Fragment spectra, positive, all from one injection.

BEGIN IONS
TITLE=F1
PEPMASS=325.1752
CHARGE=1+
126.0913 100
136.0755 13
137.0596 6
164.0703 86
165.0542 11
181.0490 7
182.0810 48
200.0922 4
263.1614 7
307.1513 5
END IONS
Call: Small ions: 136.0755 C8H10NO+, 126.0913 C7H12NO+. Elutes at 148 s.

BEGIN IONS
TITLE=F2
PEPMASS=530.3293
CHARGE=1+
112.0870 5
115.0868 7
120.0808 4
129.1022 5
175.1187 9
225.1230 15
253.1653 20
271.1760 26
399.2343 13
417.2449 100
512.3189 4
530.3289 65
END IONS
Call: Small ions: 129.1022 C6H13N2O+, 115.0868 C5H11N2O+. Elutes at 159 s.

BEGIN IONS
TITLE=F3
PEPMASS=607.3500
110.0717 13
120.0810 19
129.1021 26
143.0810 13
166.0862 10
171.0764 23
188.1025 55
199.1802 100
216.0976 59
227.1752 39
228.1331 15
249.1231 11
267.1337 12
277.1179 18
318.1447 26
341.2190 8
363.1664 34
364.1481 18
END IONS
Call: Small ions: 171.0764 C7H11N2O3+, 143.0810 C6H11N2O2+, 129.1021 C6H13N2O+, 120.0810 C8H10N+. Commonly read as 120.0810 (phenylalanine immonium), though other structures fit. Elutes at 153 s.

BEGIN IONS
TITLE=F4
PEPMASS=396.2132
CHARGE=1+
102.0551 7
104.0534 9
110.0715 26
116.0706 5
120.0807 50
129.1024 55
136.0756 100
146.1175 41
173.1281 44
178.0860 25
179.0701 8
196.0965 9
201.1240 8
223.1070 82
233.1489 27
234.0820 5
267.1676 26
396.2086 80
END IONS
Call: Small ions: 146.1175 C7H16NO2+, 136.0756 C8H10NO+, 129.1024 C6H13N2O+, 120.0807 C8H10N+, 116.0706 C5H10NO2+, 102.0551 C4H8NO2+. Commonly read as 136.0756 (tyrosine immonium), 120.0807 (phenylalanine immonium), though other structures fit. Elutes at 146 s.

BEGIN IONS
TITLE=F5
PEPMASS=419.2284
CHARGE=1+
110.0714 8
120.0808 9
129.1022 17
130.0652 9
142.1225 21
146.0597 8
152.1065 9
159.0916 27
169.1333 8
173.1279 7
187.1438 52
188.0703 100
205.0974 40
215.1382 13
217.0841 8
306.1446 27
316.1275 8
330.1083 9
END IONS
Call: Small ions: 169.1333 C9H17N2O+, 159.0916 C10H11N2+, 142.1225 C8H16NO+, 130.0652 C9H8N+, 129.1022 C6H13N2O+, 120.0808 C8H10N+. Commonly read as 159.0916 (tryptophan immonium), though other structures fit. Elutes at 157 s.

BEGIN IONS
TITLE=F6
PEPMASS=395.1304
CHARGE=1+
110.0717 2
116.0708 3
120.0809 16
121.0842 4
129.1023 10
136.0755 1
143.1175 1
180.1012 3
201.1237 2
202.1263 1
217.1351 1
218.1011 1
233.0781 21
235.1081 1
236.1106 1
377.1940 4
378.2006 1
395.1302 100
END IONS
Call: Small ions: 129.1023 C6H13N2O+, 120.0809 C8H10N+, 116.0708 C5H10NO2+. Commonly read as 120.0809 (phenylalanine immonium), though other structures fit. Elutes at 155 s.

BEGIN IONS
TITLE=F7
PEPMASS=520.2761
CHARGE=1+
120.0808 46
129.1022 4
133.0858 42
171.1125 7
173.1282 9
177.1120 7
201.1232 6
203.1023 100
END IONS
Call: Small ions: 133.0858 C6H13O3+, 120.0808 C8H10N+. Commonly read as 133.0858 (polyethylene glycol unit), 120.0808 (phenylalanine immonium), though other structures fit. Elutes at 148 s.

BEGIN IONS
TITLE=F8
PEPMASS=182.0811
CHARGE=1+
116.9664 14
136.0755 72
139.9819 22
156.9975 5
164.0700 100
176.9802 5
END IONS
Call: Small ions: 136.0755 C8H10NO+. Commonly read as 136.0755 (tyrosine immonium), though other structures fit. Elutes at 153 s.

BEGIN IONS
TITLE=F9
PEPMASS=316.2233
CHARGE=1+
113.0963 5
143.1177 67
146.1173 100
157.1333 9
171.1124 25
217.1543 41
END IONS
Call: Small ions: 157.1333 C8H17N2O+, 146.1173 C7H16NO2+, 143.1177 C7H15N2O+, 113.0963 C7H13O+. Elutes at 147 s.

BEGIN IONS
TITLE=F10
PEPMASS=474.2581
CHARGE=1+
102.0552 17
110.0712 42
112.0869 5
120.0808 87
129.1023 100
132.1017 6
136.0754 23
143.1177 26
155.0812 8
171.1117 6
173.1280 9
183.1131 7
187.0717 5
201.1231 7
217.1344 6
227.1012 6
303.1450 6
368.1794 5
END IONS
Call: Small ions: 155.0812 C7H11N2O2+, 143.1177 C7H15N2O+, 136.0754 C8H10NO+, 132.1017 C6H14NO2+, 129.1023 C6H13N2O+, 120.0808 C8H10N+, 112.0869 C5H10N3+, 110.0712 C5H8N3+, 102.0552 C4H8NO2+. Commonly read as 136.0754 (tyrosine immonium), 120.0808 (phenylalanine immonium), 110.0712 (histidine immonium), though other structures fit. Elutes at 151 s.

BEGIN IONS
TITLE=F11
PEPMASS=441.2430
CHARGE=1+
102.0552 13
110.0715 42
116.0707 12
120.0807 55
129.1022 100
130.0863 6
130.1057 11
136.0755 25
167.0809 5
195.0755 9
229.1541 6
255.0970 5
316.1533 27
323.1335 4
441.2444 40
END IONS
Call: Small ions: 136.0755 C8H10NO+, 130.0863 C6H12NO2+, 129.1022 C6H13N2O+, 120.0807 C8H10N+, 116.0707 C5H10NO2+, 102.0552 C4H8NO2+. Commonly read as 136.0755 (tyrosine immonium), 120.0807 (phenylalanine immonium), though other structures fit. Elutes at 141 s.

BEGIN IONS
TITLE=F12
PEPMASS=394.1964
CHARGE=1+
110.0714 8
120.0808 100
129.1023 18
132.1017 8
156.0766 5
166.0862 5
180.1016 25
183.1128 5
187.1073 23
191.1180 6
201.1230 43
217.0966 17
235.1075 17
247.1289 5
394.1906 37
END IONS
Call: Small ions: 132.1017 C6H14NO2+, 129.1023 C6H13N2O+, 120.0808 C8H10N+. Commonly read as 120.0808 (phenylalanine immonium), though other structures fit. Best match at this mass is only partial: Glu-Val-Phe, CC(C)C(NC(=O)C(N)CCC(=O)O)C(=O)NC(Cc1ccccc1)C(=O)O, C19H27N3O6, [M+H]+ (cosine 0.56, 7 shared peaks). Elutes at 156 s.

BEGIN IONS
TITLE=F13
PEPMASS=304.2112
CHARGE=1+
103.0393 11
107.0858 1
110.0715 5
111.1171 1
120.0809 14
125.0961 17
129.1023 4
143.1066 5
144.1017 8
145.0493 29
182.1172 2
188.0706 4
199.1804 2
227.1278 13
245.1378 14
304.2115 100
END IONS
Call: Small ions: 144.1017 C7H14NO2+, 143.1066 C8H15O2+, 129.1023 C6H13N2O+, 125.0961 C8H13O+, 120.0809 C8H10N+, 103.0393 C4H7O3+. Commonly read as 120.0809 (phenylalanine immonium), though other structures fit. Elutes at 142 s.

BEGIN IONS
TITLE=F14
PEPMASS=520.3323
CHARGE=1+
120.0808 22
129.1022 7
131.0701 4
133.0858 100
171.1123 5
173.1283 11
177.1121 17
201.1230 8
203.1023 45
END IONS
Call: Small ions: 173.1283 C8H17N2O2+, 133.0858 C6H13O3+, 129.1022 C6H13N2O+, 120.0808 C8H10N+. Commonly read as 133.0858 (polyethylene glycol unit), 120.0808 (phenylalanine immonium), though other structures fit. Elutes at 149 s.

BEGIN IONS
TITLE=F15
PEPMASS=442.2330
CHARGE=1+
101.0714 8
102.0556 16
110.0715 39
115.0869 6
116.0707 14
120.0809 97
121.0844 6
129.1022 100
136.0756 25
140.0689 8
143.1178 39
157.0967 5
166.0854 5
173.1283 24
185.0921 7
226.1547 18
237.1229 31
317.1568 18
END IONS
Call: Small ions: 173.1283 C8H17N2O2+, 143.1178 C7H15N2O+, 136.0756 C8H10NO+, 129.1022 C6H13N2O+, 120.0809 C8H10N+, 116.0707 C5H10NO2+, 115.0869 C5H11N2O+, 102.0556 C4H8NO2+, 101.0714 C4H9N2O+. Commonly read as 136.0756 (tyrosine immonium), 120.0809 (phenylalanine immonium), though other structures fit. Elutes at 145 s.

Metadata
The study covers: Homo sapiens, Felis catus
Mass spectrometer: qExactive
Study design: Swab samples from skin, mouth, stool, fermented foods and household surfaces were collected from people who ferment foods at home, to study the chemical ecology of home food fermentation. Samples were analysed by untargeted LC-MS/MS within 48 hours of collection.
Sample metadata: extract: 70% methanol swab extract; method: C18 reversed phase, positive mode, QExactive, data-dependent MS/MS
Title: Fermentation Festival Samples GNPS
Keywords: Fermentation
